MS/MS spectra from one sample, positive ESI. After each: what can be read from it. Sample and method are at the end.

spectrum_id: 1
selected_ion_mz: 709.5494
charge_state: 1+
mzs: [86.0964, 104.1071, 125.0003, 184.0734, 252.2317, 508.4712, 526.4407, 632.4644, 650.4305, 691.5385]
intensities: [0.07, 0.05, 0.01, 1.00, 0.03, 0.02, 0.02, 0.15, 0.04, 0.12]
annotation: ["C5H12N+", "C5H14NO+", null, "C5H15NO4P+", null, null, null, "C34H67NO7P+ (C3H11NO lost)", null, "C37H76N2O7P+ (H2O lost)"]
Assignment: Tentatively the lipid PC 29:0 (C37H74NO8P, [M+NH4]+). Confidence 0.54. Observed at 16.1 min.

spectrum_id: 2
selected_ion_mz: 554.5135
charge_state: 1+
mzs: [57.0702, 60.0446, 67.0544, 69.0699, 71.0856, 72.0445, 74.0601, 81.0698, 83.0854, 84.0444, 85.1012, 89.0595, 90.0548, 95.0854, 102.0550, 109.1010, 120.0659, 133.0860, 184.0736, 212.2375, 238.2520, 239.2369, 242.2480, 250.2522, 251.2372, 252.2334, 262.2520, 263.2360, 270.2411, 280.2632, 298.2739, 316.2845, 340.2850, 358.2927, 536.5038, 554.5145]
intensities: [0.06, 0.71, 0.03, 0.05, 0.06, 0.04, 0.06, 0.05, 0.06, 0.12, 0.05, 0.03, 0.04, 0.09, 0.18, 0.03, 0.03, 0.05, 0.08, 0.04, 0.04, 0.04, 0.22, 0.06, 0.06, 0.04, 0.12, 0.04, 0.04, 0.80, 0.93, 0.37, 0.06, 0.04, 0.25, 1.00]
annotation: ["C4H9+", "C2H6NO+", null, "C5H9+", "C5H11+", "C3H6NO+", "C3H8NO+", "C6H9+", "C6H11+", "C4H6NO+", "C6H13+", null, "C3H8NO2+", "C7H11+", "C4H8NO2+", null, null, null, null, "C14H30N+", "C16H32N+", "C16H31O+", "C15H32NO+", "C17H32N+", "C17H31O+", null, "C18H32N+", "C18H31O+", null, "C18H34NO+", "C18H36NO2+", "C18H38NO3+", "C20H38NO3+", null, "C34H66NO3+ (H2O lost)", "precursor"]
Assignment: Probably Cer 34:1;O3, C34H67NO4, as [M+H]+. Confidence 0.74. Observed at 15.9 min.

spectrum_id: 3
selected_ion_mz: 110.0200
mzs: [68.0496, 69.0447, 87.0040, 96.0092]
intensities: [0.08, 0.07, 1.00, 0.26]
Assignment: Likely magnesium adduct ion: MgC2H4N3O+. A better scan would help confirm this. Confidence 0.90. Observed at 15.9 min.

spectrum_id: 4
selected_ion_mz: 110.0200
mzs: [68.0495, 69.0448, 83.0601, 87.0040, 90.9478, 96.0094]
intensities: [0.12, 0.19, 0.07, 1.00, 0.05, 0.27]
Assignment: Likely magnesium adduct ion: MgC2H4N3O+. A better scan would help confirm this. Confidence 0.90. Observed at 15.8 min.

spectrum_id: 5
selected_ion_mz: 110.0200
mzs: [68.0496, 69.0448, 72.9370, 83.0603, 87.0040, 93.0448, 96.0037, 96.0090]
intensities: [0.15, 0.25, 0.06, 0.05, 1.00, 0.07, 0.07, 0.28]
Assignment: Likely magnesium adduct ion: MgC2H4N3O+. A better scan would help confirm this. Confidence 0.90. Observed at 15.7 min.

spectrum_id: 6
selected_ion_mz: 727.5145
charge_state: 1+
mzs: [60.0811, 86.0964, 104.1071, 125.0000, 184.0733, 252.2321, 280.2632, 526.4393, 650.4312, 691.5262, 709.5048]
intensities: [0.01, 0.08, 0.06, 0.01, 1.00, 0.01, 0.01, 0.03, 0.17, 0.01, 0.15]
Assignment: Losses from the precursor: H2O to 709.5048. By mass alone: 104.1071 C5H14NO+, 86.0964 C5H12N+. Observed at 16.0 min.

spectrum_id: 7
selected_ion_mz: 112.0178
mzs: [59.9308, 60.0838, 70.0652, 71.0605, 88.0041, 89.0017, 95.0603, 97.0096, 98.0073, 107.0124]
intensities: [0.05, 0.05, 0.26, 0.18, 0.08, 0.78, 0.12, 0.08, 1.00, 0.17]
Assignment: No confident match or formula. Observed at 15.9 min.

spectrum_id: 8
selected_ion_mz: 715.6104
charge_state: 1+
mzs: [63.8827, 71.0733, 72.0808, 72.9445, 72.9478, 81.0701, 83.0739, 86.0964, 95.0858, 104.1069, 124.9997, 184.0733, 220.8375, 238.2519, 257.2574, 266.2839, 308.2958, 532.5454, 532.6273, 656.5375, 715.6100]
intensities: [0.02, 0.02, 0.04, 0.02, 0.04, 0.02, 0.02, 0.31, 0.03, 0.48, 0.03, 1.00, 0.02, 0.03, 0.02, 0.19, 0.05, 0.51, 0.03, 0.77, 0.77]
annotation: [null, null, "C4H10N+", null, null, null, null, "C5H12N+", null, "C5H14NO+", null, "C5H15NO4P+", null, null, null, "C18H36N+", null, "C36H70NO+", null, "C38H75NO5P+ (C3H9N lost)", "precursor"]
Assignment: Likely formula C41H85N2O6P ([M+H-H2O]+, ion C41H84N2O5P+). Confidence 0.88. Observed at 16.0 min.

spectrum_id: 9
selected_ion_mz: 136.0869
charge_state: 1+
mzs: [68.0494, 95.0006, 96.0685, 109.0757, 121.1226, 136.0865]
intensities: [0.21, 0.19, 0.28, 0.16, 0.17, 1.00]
annotation: ["C4H6N+ (C3H4N2 lost)", null, null, "C6H9N2+ (HCN lost)", null, "precursor"]
Assignment: Likely formula C7H9N3 ([M+H]+, ion C7H10N3+). Confidence 0.90. Observed at 15.6 min.
Chance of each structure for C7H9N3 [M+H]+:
  3-methyl-5,6-dihydro-1H-cyclopenta[e][1,2,4]triazine, CC1=NNC2=CCCC2=N1 (18%)
  not listed (82%)

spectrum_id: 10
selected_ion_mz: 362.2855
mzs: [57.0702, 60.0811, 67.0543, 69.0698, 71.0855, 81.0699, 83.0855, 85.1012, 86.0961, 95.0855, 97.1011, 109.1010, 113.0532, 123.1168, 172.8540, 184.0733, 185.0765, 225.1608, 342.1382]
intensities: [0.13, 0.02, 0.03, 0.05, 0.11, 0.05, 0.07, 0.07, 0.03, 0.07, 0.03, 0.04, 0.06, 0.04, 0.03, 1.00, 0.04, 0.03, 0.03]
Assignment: By mass alone: 95.0855 C7H11+, 85.1012 C6H13+, 83.0855 C6H11+, 71.0855 C5H11+, 69.0698 C5H9+, 57.0702 C4H9+. Observed at 16.1 min.

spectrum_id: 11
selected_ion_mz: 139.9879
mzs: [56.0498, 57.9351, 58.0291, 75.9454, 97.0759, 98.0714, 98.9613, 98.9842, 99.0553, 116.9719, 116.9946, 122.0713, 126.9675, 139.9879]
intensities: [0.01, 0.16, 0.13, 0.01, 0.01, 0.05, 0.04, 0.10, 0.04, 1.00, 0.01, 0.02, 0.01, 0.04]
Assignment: Likely nickel adduct ion: NiC4H6N2+. Confidence 0.60. Observed at 15.9 min.

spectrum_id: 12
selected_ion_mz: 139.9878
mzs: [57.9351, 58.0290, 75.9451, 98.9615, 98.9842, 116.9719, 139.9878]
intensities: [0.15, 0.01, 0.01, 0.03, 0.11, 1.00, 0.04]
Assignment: Reads as inorganic or metal-containing ion. Confidence 0.80. Observed at 15.7 min.

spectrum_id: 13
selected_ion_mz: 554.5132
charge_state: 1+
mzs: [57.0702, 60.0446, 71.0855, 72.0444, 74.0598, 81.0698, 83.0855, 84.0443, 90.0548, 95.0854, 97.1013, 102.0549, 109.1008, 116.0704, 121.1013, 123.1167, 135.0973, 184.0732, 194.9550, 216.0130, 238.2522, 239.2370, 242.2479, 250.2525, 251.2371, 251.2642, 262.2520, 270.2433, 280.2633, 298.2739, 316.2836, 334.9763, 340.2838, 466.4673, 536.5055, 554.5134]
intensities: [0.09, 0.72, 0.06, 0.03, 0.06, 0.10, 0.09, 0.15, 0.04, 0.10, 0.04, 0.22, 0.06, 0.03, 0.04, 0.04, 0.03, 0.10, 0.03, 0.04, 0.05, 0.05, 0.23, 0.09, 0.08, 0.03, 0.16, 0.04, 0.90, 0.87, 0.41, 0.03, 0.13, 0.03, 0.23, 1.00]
annotation: ["C4H9+", "C2H6NO+", "C5H11+", null, "C3H8NO+", "C6H9+", "C6H11+", "C4H6NO+", "C3H8NO2+", "C7H11+", "C7H13+", "C4H8NO2+", "C8H13+", null, null, "C9H15+", null, null, null, null, "C16H32N+", "C16H31O+", "C15H32NO+", "C17H32N+", "C17H31O+", null, "C18H32N+", "C16H32NO2+", "C18H34NO+", "C18H36NO2+", "C18H38NO3+", null, "C20H38NO3+", null, null, "precursor"]
Assignment: Probably Cer 34:1;O3, C34H67NO4, as [M+H]+. Confidence 0.74. Observed at 16.1 min.

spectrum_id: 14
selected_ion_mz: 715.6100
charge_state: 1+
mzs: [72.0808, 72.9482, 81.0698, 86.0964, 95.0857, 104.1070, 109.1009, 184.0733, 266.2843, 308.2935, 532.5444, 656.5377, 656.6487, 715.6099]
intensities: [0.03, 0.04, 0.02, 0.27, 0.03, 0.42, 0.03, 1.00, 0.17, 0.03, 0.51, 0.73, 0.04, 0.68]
annotation: [null, null, null, "C5H12N+", null, "C5H14NO+", null, "C5H15NO4P+", "C18H36N+", null, "C36H70NO+", "C38H75NO5P+ (C3H9N lost)", null, "precursor"]
Assignment: Likely formula C41H85N2O6P ([M+H-H2O]+, ion C41H84N2O5P+). Confidence 0.88. Observed at 15.9 min.

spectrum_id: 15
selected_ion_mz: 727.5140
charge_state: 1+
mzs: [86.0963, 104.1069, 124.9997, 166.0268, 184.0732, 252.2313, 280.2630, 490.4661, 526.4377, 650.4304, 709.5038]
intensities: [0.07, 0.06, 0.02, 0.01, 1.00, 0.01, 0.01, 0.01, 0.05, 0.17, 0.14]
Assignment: Losses from the precursor: H2O to 709.5038. By mass alone: 104.1069 C5H14NO+, 86.0963 C5H12N+. Formula candidates: C36H77N2O8P2+, score 0.30. Observed at 16.1 min.

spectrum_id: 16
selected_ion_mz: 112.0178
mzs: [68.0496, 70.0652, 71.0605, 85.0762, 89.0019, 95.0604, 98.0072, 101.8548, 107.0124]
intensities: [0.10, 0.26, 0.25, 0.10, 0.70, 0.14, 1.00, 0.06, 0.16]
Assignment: Not annotated. Observed at 16.1 min.

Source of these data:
Sample origin: Homo sapiens
Method: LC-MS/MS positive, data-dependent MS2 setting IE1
Material: serum
Dataset: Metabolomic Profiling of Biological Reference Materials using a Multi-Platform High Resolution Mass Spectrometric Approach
